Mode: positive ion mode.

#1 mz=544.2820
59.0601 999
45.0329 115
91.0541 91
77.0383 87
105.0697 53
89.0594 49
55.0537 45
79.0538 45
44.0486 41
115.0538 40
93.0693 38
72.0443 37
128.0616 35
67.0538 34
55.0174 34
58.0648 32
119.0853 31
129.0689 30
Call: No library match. No confident formula. Fragments with one fitting formula: 105.0697 C8H9+, 91.0541 C7H7+, 77.0383 C6H5+, 59.0601 C2H7N2+. Retention time: 393 s.

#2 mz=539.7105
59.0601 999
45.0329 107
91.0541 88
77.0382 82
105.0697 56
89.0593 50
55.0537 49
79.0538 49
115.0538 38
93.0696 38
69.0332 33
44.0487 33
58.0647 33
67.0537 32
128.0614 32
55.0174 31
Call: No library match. No confident formula. Fragments with one fitting formula: 105.0697 C8H9+, 91.0541 C7H7+, 77.0382 C6H5+, 59.0601 C2H7N2+. Retention time: 393 s.

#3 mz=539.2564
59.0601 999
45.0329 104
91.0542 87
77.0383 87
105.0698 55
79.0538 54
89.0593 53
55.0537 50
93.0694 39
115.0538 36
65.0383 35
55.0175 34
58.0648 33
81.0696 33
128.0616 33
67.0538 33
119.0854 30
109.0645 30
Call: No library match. No confident formula. Fragments with one fitting formula: 105.0698 C8H9+, 91.0542 C7H7+, 89.0593 C4H9O2+, 79.0538 C6H7+, 77.0383 C6H5+, 59.0601 C2H7N2+. Retention time: 394 s.

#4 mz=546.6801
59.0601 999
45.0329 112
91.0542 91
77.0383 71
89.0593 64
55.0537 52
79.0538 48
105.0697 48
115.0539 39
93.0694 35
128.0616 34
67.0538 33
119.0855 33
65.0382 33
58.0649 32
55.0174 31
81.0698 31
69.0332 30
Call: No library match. No confident formula. Fragments with one fitting formula: 91.0542 C7H7+, 89.0593 C4H9O2+, 77.0383 C6H5+, 59.0601 C2H7N2+. Retention time: 395 s.

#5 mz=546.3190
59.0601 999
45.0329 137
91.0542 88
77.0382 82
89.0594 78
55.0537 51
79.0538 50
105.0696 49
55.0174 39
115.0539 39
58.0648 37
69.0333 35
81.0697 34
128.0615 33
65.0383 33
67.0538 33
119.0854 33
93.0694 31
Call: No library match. No confident formula. Fragments with one fitting formula: 91.0542 C7H7+, 89.0594 C4H9O2+, 77.0382 C6H5+, 59.0601 C2H7N2+. Retention time: 396 s.

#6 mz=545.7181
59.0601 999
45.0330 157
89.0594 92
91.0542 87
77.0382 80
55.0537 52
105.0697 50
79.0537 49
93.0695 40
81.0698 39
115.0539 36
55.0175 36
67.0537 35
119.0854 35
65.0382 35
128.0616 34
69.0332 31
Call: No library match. No confident formula. Fragments with one fitting formula: 105.0697 C8H9+, 91.0542 C7H7+, 89.0594 C4H9O2+, 77.0382 C6H5+, 59.0601 C2H7N2+. Retention time: 396 s.

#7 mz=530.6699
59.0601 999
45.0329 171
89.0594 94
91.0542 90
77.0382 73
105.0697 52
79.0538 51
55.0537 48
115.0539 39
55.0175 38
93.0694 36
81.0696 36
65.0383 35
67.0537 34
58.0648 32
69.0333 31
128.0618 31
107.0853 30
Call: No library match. No confident formula. Fragments with one fitting formula: 105.0697 C8H9+, 91.0542 C7H7+, 89.0594 C4H9O2+, 77.0382 C6H5+, 59.0601 C2H7N2+. Retention time: 397 s.

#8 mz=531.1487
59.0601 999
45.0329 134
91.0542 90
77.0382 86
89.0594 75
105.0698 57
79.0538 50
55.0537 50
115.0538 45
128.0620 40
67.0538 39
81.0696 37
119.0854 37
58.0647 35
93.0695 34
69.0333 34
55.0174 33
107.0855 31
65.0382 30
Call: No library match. Formula candidates: C18H31N2O14S+ (score 0.71, explains 77%). Top candidate: [M+H]+ of C18H30N2O14S. Under C18H31N2O14S+: assigned ions: 115.0538 C9H7+, 105.0698 C8H9+, 91.0542 C7H7+, 89.0594 C4H9O2+, 79.0538 C6H7+, 77.0382 C6H5+, 59.0601 C2H7N2+, 55.0537 C4H7+, 45.0329 C2H5O+. Retention time: 400 s.

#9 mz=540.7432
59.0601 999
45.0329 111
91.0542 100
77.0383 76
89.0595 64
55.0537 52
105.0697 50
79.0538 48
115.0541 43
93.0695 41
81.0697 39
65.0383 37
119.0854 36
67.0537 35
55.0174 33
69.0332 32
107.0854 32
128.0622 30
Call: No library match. No confident formula. Fragments with one fitting formula: 105.0697 C8H9+, 91.0542 C7H7+, 89.0595 C4H9O2+, 77.0383 C6H5+, 59.0601 C2H7N2+. Retention time: 402 s.

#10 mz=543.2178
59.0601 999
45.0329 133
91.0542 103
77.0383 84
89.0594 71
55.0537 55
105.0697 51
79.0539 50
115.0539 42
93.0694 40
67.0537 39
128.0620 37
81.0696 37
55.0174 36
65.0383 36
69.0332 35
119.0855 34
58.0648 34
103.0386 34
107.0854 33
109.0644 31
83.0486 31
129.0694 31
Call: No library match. Formula candidates: C24H35N2O12+ (score 0.55, explains 77%). Under C24H35N2O12+: fragment formulas: 115.0539 C9H7+, 105.0697 C8H9+, 93.0694 C7H9+, 91.0542 C7H7+, 89.0594 C4H9O2+, 79.0539 C6H7+, 77.0383 C6H5+, 59.0601 C2H7N2+, 55.0537 C4H7+, 45.0329 C2H5O+. Retention time: 403 s.

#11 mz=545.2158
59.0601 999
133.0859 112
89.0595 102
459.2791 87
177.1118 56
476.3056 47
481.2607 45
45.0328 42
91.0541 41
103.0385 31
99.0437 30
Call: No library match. No confident formula. Fragments with one fitting formula: 89.0595 C4H9O2+, 59.0601 C2H7N2+. Retention time: 404 s.

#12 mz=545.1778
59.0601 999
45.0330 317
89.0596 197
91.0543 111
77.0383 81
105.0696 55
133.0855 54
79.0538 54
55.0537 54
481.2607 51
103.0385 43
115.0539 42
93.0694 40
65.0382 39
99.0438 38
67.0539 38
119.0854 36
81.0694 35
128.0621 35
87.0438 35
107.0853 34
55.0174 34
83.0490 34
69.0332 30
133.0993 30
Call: Tentative composition C27H33N2O6S2+. The call may need more than this one scan. Retention time: 404 s.
Peak formulas, by exact mass: 45.0330 = C2H5O+ | 55.0537 = C4H7+ | 59.0601 = C2H7N2+ | 77.0383 = C6H5+ | 79.0538 = C6H7+ | 91.0543 = C7H7+ | 93.0694 = C7H9+ | 103.0385 = C4H7O3+ | 105.0696 = C8H9+ | 115.0539 = C9H7+

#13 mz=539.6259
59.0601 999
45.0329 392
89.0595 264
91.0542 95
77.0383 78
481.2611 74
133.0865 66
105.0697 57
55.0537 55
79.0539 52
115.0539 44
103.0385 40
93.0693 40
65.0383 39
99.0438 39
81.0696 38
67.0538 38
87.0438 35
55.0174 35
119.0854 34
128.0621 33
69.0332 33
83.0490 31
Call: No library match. No confident formula. Fragments with one fitting formula: 105.0697 C8H9+, 91.0542 C7H7+, 89.0595 C4H9O2+, 79.0539 C6H7+, 77.0383 C6H5+, 59.0601 C2H7N2+. Often a marker: 89.0595 (polyethylene glycol unit); isomers are possible. Retention time: 405 s.

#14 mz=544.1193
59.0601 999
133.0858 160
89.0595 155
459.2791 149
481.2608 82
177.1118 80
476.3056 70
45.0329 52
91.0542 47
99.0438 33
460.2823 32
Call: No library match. No confident formula. Fragments with one fitting formula: 89.0595 C4H9O2+, 59.0601 C2H7N2+. Often a marker: 89.0595 (polyethylene glycol unit); isomers are possible. Retention time: 405 s.

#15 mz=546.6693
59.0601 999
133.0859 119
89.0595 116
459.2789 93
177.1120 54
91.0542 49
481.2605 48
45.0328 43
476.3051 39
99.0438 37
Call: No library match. No confident formula. Fragments with one fitting formula: 89.0595 C4H9O2+, 59.0601 C2H7N2+. Retention time: 406 s.

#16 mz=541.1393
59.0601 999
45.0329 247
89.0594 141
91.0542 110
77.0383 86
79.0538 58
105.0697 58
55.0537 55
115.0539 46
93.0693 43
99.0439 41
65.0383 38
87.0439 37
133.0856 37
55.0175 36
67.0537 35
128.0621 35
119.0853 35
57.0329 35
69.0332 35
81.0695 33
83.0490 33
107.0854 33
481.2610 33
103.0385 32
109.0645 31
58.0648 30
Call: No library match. Formula candidates: C23H19F2N8O6+ (score 0.46, explains 80%); C20H20F3N8O7+ (score 0.46, explains 80%); C33H21N2O6+ (score 0.08, explains 72%). Fragments with one fitting formula: 105.0697 C8H9+, 91.0542 C7H7+, 89.0594 C4H9O2+, 77.0383 C6H5+, 59.0601 C2H7N2+. Retention time: 406 s.

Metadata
Organism listed for the study: Water
Preparation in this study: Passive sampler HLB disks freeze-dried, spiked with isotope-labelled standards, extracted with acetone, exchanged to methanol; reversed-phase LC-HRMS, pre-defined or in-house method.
Sample metadata: method: pre-defined method, reversed-phase LC-HRMS; material: river water passive sampler extract
